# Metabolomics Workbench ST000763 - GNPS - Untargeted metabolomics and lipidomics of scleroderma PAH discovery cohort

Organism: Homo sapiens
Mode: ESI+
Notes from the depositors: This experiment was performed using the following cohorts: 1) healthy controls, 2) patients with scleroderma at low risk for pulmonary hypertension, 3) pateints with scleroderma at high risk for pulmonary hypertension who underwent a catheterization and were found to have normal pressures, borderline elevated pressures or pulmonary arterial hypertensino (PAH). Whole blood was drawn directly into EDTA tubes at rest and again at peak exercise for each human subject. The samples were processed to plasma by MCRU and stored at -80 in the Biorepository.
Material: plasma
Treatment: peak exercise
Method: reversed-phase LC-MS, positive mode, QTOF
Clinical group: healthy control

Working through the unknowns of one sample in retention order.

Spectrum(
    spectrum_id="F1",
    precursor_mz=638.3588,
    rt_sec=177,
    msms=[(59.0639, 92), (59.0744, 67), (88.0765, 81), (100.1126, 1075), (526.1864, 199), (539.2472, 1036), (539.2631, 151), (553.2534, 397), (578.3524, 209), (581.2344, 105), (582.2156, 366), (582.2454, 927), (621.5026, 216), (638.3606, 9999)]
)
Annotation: Fragments with one fitting formula: 100.1126 C6H14N+, 88.0765 C4H10NO+.

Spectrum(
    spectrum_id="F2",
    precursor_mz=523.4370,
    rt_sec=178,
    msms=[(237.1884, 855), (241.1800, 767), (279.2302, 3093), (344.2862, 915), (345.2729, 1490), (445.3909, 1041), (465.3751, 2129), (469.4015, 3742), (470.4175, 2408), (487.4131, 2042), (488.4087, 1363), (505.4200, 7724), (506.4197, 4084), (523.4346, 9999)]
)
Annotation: Precursor loses C6H6 to 445.3909.

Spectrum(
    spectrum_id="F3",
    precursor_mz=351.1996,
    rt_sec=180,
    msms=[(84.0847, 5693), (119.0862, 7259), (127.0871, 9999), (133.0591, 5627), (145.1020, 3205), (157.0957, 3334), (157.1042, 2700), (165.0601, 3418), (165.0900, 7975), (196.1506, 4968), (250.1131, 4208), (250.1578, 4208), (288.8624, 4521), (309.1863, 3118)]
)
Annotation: Fragments with one fitting formula: 145.1020 C11H13+, 127.0871 C6H11N2O+, 119.0862 C9H11+.

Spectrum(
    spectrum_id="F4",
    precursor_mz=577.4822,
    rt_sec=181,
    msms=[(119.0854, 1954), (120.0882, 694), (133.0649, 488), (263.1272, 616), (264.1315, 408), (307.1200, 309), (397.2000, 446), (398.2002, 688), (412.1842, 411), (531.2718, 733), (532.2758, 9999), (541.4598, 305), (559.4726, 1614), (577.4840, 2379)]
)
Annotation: Ion formula probably C36H65O5+. A better scan would help confirm this.

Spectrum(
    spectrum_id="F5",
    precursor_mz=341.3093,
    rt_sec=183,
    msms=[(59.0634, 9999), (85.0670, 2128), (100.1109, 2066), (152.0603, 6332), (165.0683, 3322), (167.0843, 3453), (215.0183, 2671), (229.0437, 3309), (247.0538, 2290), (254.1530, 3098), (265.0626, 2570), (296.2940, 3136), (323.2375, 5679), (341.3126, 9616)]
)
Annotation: No annotation.

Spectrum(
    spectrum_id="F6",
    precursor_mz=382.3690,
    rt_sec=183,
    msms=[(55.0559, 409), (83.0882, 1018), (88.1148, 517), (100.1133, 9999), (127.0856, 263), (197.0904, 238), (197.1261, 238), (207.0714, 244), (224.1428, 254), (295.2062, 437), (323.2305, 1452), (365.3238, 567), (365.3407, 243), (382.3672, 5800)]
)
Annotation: Ion formula probably C24H48NO2+. A better scan would help confirm this.

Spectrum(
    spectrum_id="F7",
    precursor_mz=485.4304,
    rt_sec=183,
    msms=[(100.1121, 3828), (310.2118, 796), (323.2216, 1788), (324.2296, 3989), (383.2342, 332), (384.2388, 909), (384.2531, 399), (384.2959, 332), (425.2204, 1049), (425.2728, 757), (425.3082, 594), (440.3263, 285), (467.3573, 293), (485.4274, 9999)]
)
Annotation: Fragments with one fitting formula: 100.1121 C6H14N+.

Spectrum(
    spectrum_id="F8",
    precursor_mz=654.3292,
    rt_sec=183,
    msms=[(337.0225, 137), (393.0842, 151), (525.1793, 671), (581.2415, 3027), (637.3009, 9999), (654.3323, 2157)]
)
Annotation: Ion formula probably C33H54NO8P2+. A better scan would help confirm this.

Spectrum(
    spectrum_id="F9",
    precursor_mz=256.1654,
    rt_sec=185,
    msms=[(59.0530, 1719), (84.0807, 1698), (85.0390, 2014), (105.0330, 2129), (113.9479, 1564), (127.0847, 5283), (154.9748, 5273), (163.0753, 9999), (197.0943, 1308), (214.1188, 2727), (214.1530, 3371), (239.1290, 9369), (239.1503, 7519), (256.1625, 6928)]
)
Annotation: Precursor loses C3H6 to 214.1188. Fragments with one fitting formula: 85.0390 C3H5N2O+, 84.0807 C5H10N+. Commonly read as 84.0807 (lysine or pipecolate immonium), though other structures fit.

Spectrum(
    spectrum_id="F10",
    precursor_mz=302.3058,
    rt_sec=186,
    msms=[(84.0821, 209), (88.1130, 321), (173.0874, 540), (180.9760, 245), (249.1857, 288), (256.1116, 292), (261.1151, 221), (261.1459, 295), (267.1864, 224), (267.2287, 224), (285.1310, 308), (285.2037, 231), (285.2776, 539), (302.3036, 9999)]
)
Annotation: Fragments with one fitting formula: 88.1130 C5H14N+.

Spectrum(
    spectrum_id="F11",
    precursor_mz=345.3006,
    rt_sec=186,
    msms=[(57.0724, 474), (71.0882, 489), (81.0720, 256), (83.0864, 282), (85.1016, 428, "C6H13+"), (95.0875, 502), (109.1009, 332), (123.1169, 283), (235.2447, 282), (253.2524, 2149, "C17H33O+ loss of C3H8O3"), (271.2632, 519, "C17H35O2+ loss of C3H6O2"), (327.2892, 9999, "C20H39O3+ loss of H2O"), (328.0810, 975), (345.3002, 2959, "C20H41O4+ precursor")]
)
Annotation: Tentatively the lipid MG 17:0 (C20H40O4, [M+H]+).

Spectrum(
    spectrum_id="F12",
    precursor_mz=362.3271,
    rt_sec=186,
    msms=[(57.0727, 428), (71.0875, 424), (81.0718, 260), (85.1021, 267), (95.0860, 442, "C7H11+"), (97.1018, 213), (109.1013, 269), (123.1175, 240), (235.2432, 206), (253.2525, 2607, "C17H33O+"), (271.2625, 807, "C17H35O2+ loss of C3H9NO2"), (327.2896, 9999, "C20H39O3+ loss of H2O + NH3"), (345.3000, 5644, "C20H41O4+ loss of NH3"), (362.3265, 1570, "C20H44NO4+ precursor")]
)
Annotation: Probably MG 17:0, C20H40O4, as [M+NH4]+.

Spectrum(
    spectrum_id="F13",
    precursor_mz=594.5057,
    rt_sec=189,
    msms=[(279.2351, 624), (293.2498, 336), (363.1739, 307), (391.3564, 597, "C26H47O2+"), (405.3739, 1373, "C27H49O2+"), (419.3891, 320), (449.3611, 354), (477.3976, 551), (505.4422, 329), (523.4550, 851), (541.4579, 1310), (559.4727, 9999, "C36H63O4+ loss of H2O + NH3"), (577.4827, 7553, "C36H65O5+ loss of NH3"), (594.4977, 3610)]
)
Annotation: Ion C36H68NO5+, likely [M+NH4]+ of C36H64O5; structure open.

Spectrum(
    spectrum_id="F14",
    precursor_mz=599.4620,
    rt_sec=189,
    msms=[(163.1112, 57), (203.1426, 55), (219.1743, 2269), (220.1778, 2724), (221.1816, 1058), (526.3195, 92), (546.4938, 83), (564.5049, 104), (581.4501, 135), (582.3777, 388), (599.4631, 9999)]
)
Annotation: Ion formula probably C36H64NaO5+. This ion alone may not settle the call.

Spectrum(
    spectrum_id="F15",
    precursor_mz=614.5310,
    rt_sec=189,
    msms=[(171.1042, 406), (245.2258, 1104, "C18H29+"), (263.2353, 2060), (281.2473, 9999, "C18H33O2+"), (299.2574, 2142, "C18H35O3+"), (317.2699, 6054, "C18H37O4+"), (330.2457, 318), (419.3644, 382), (437.3985, 321), (543.4791, 430, "C36H63O3+ loss of H9NO3"), (561.4886, 2910, "C36H65O4+ loss of 2 H2O + NH3"), (579.4980, 7060, "C36H67O5+ loss of H2O + NH3"), (597.5076, 4890, "C36H69O6+ loss of NH3"), (614.5285, 3925)]
)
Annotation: Ion C36H72NO6+, likely [M+NH4]+ of C36H68O6; structure open.
